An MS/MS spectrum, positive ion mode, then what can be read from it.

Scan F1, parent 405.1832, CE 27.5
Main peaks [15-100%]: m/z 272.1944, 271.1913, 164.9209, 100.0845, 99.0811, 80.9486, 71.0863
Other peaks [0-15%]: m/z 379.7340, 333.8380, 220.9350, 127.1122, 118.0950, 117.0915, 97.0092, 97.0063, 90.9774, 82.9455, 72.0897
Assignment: The ion is C24H30KO3+. Another ion of the same compound would help confirm this. Much of the strong signal is not assigned to this ion. The spectrum may be mixed. Eluted at 4.2 min.

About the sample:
Species: Homo sapiens
MS platform: Thermo Q Exactive Orbitrap
Study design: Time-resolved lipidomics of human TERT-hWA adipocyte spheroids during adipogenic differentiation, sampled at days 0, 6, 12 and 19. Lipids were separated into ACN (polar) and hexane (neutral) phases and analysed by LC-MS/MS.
Treatment: adipogenic differentiation cocktail
Strain: TERT-hWA
Method: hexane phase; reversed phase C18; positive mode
Time: day 12
Material: Adipocyte spheroids
Extract: hexane phase
Project: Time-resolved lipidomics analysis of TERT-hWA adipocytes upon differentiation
